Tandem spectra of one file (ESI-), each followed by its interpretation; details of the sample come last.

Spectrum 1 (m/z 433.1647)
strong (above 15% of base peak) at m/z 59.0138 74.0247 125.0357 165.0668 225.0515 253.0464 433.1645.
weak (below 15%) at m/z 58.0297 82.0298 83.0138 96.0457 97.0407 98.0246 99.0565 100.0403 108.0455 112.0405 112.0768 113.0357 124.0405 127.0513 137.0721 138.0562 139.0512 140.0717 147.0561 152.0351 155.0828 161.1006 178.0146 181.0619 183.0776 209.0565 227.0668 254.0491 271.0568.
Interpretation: Fragments with one fitting formula: 155.0828 C7H11N2O2-, 140.0717 C7H10NO2-, 139.0512 C6H7N2O2-, 138.0562 C7H8NO2-, 137.0721 C7H9N2O-, 125.0357 C5H5N2O2-, 124.0405 C6H6NO2-, 112.0768 C6H10NO-, 112.0405 C5H6NO2-, 108.0455 C6H6NO-, 99.0565 C4H7N2O-, 98.0246 C4H4NO2-, 97.0407 C4H5N2O-, 96.0457 C5H6NO-, 82.0298 C4H4NO-, 74.0247 C2H4NO2-, 59.0138 C2H3O2-, 58.0297 C2H4NO-. Energy setting: 27.5.

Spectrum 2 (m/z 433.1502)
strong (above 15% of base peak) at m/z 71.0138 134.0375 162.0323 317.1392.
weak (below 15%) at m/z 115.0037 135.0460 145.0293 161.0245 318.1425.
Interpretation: C22H25O9-; most likely C22H26O9 as [M-H]-. No structure assigned. Energy setting: 27.5.
Assigned peaks: m/z 71.0138 C3H3O2- | m/z 115.0037 C4H3O4- | m/z 134.0375 C8H6O2-• | m/z 135.0460 C8H7O2- | m/z 145.0293 C9H5O2- | m/z 161.0245 C9H5O3- | m/z 162.0323 C9H6O3-•

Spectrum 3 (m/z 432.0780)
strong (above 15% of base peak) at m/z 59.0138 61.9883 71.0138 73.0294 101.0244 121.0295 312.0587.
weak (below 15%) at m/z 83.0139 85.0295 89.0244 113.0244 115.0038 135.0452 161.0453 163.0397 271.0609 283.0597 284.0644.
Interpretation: Fragments with one fitting formula: 121.0295 C7H5O2-, 113.0244 C5H5O3-, 101.0244 C4H5O3-, 89.0244 C3H5O3-, 85.0295 C4H5O2-, 73.0294 C3H5O2-, 71.0138 C3H3O2-, 59.0138 C2H3O2-. Energy setting: 27.5.

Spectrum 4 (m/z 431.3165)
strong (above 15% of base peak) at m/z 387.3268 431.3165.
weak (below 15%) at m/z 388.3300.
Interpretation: C27H43O4-; most likely C27H44O4 as [M-H]-. No structure assigned. Energy setting: 27.5.
Assigned peaks: m/z 387.3268 C26H43O2- | m/z 431.3165 C27H43O4- (precursor)
Chance of each structure for C27H44O4 [M-H]-: CC(C)CCCC(C)C1CCC2C3CC=C(CC(=O)O)C(C)(CC(=O)O)C3CCC12C 37% | CC1CCC2(C)C(CCC3C2CCC2(C)C(C(C)CCC(C(=O)O)C(=O)O)CCC32)C1 18% | CC(CCCC(C(=O)O)=C(O)O)C1CCC2C3CCC4CCCCC4(C)C3CCC12C 12% | something else 33%

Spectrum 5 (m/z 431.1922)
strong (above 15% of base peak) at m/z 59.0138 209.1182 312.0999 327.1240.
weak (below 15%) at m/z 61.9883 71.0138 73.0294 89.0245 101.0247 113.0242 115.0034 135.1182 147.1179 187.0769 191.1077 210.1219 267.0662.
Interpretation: C20H31O10-; most likely C18H28O8 as [M+CH3COO]-. No structure assigned. Energy setting: 27.5.
Assigned peaks: m/z 59.0138 C2H3O2- | m/z 71.0138 C3H3O2- | m/z 73.0294 C3H5O2- | m/z 89.0245 C3H5O3- | m/z 101.0247 C4H5O3- | m/z 113.0242 C5H5O3- | m/z 115.0034 C4H3O4- | m/z 135.1182 C10H15- | m/z 147.1179 C11H15- | m/z 187.0769 C12H11O2- | m/z 191.1077 C12H15O2- | m/z 209.1182 C12H17O3- | m/z 327.1240 C19H19O5-

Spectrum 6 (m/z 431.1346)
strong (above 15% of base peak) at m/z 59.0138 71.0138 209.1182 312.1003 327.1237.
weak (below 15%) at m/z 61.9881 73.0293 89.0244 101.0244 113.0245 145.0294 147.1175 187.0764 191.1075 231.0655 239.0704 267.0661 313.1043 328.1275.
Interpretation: Ion formula probably C22H23O9-. Energy setting: 27.5.
Assigned peaks: m/z 59.0138 C2H3O2- | m/z 71.0138 C3H3O2- | m/z 73.0293 C3H5O2- | m/z 89.0244 C3H5O3- | m/z 101.0244 C4H5O3- | m/z 113.0245 C5H5O3- | m/z 145.0294 C9H5O2- | m/z 147.1175 C11H15- | m/z 187.0764 C12H11O2- | m/z 191.1075 C12H15O2- | m/z 209.1182 C12H17O3- | m/z 267.0661 C16H11O4- | m/z 312.1003 C18H16O5-• | m/z 327.1237 C19H19O5-

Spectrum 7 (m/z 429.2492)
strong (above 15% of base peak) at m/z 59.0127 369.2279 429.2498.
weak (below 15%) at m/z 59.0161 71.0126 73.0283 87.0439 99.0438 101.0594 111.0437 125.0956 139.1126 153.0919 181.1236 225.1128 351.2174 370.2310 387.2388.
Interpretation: The ion is C22H37O8-. Energy setting: 27.5.

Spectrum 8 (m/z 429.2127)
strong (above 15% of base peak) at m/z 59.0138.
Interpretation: C21H33O9-; most likely C21H34O9 as [M-H]-. No structure assigned. Energy setting: 27.5.
Assigned peaks: m/z 59.0138 C2H3O2-

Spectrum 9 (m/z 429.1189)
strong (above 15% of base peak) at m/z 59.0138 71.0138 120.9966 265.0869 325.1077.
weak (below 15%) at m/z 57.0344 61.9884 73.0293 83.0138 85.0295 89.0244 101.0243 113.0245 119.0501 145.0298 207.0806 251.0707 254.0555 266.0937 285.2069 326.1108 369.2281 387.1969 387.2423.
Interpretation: Ion formula probably C22H21O9-. Energy setting: 27.5.

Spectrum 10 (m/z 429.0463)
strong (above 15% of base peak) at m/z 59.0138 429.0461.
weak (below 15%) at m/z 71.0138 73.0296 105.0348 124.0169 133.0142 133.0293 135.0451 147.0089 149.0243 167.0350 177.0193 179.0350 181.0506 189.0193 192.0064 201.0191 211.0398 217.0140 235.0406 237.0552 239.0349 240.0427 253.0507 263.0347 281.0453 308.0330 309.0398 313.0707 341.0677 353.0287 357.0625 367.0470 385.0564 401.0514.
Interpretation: C20H13O11-; most likely C20H14O11 as [M-H]-. No structure assigned. Energy setting: 27.5.
Assigned peaks: m/z 59.0138 C2H3O2- | m/z 71.0138 C3H3O2- | m/z 105.0348 C7H5O- | m/z 124.0169 C6H4O3-• | m/z 133.0142 C4H5O5- | m/z 133.0293 C8H5O2- | m/z 135.0451 C8H7O2- | m/z 149.0243 C8H5O3- | m/z 167.0350 C8H7O4- | m/z 177.0193 C9H5O4- | m/z 179.0350 C9H7O4- | m/z 211.0398 C13H7O3- | m/z 240.0427 C14H8O4-• | m/z 253.0507 C15H9O4- | m/z 281.0453 C16H9O5- | m/z 341.0677 C18H13O7- | m/z 357.0625 C18H13O8- | m/z 367.0470 C19H11O8- | m/z 385.0564 C19H13O9- | m/z 401.0514 C19H13O10- | m/z 429.0461 C20H13O11- (precursor)
Chance of each structure for C20H14O11 [M-H]-: Galbinic acid, CC(=O)OCc1c(O)c2c(c3c1OC(=O)c1c(C)cc(O)c(C=O)c1O3)C(O)OC2=O 32% | CC(=O)OCc1c(O)c(C(=O)O)c(C=O)c2c1OC(=O)c1c(C)cc(O)c(C=O)c1O2 4% | O=C(OCCOC(=O)c1ccc(C(O)O)cc1C(=O)O)c1ccc2c(c1)C(=O)OC2=O 4% | something else 60%

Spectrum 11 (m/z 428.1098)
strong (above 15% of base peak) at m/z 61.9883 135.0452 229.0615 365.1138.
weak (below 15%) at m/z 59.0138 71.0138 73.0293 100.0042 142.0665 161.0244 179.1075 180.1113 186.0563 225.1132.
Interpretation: Reads as metal adduct ion. Energy setting: 27.5.

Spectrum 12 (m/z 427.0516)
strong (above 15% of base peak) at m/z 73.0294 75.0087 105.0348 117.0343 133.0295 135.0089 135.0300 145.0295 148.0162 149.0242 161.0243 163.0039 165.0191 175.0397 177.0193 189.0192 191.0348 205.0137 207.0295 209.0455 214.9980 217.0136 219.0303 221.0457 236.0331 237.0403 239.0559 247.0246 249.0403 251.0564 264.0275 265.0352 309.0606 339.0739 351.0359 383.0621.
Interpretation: Ion formula probably C17H15O13-. Energy setting: 27.5.
Assigned peaks: m/z 73.0294 C3H5O2- | m/z 75.0087 C2H3O3- | m/z 105.0348 C7H5O- | m/z 117.0343 C8H5O- | m/z 133.0295 C8H5O2- | m/z 135.0300 C4H7O5- | m/z 145.0295 C9H5O2- | m/z 149.0242 C8H5O3- | m/z 161.0243 C9H5O3- | m/z 165.0191 C8H5O4- | m/z 175.0397 C10H7O3- | m/z 177.0193 C9H5O4- | m/z 191.0348 C10H7O4- | m/z 207.0295 C10H7O5- | m/z 209.0455 C10H9O5- | m/z 219.0303 C11H7O5- | m/z 221.0457 C11H9O5- | m/z 236.0331 C11H8O6-• | m/z 237.0403 C11H9O6- | m/z 239.0559 C11H11O6- | m/z 247.0246 C12H7O6- | m/z 249.0403 C12H9O6- | m/z 251.0564 C12H11O6- | m/z 264.0275 C12H8O7-• | m/z 265.0352 C12H9O7- | m/z 339.0739 C15H15O9- | m/z 351.0359 C15H11O10- | m/z 383.0621 C16H15O11-

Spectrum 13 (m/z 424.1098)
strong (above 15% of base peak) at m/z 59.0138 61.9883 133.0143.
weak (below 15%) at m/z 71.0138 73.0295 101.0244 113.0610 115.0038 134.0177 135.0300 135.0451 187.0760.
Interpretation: Fragments with one fitting formula: 115.0038 C4H3O4-, 113.0610 C6H9O2-, 101.0244 C4H5O3-, 73.0295 C3H5O2-, 71.0138 C3H3O2-, 59.0138 C2H3O2-. Energy setting: 27.5.

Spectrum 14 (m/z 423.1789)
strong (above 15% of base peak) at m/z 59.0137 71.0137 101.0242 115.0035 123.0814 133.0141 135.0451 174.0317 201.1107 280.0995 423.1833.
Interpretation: Fragments with one fitting formula: 123.0814 C8H11O-, 115.0035 C4H3O4-, 101.0242 C4H5O3-, 71.0137 C3H3O2-, 59.0137 C2H3O2-. Energy setting: 27.5.

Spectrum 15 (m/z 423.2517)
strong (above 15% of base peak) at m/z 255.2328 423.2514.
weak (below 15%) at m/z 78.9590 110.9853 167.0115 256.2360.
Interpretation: [M-H]- of C20H41O7P; a weak lead is CCCCCCCCCCCCCCCC(=O)OCC(O)COP(=O)(O)OC or something close to it. Class: Glycerophospholipids. Energy setting: 27.5.
Assigned peaks: m/z 78.9590 O3P- | m/z 110.9853 CH4O4P- | m/z 167.0115 C4H8O5P- | m/z 255.2328 C16H31O2- | m/z 423.2514 C20H40O7P- (precursor)
Chance of each structure for C20H41O7P [M-H]-: CCCCCCCCCCCCCCCC(=O)OCC(O)COP(=O)(O)OC 56% | CCCCCCCCCCCCCCCC(=O)OC(CO)COP(=O)(O)OC (in silico) 4% | (2-methoxy-3-phosphonooxypropyl) hexadecanoate, CCCCCCCCCCCCCCCC(=O)OCC(COP(=O)(O)O)OC 4% | something else 36%

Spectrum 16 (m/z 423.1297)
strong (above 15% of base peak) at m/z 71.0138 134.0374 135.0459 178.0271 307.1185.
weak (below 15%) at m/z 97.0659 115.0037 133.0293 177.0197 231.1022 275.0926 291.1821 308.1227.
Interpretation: C20H23O10-; most likely C20H24O10 as [M-H]-. No structure assigned. Energy setting: 27.5.
Assigned peaks: m/z 71.0138 C3H3O2- | m/z 97.0659 C6H9O- | m/z 115.0037 C4H3O4- | m/z 133.0293 C8H5O2- | m/z 134.0374 C8H6O2-• | m/z 135.0459 C8H7O2- | m/z 177.0197 C9H5O4- | m/z 178.0271 C9H6O4-• | m/z 275.0926 C15H15O5- | m/z 307.1185 C16H19O6-

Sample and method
Source given for the study: Adiantum capillus-veneris
Mass spectrometer: Q Exactive
Study: Reference metabolome of Adiantum capillus-veneris, several tissues, redundant spectra removed
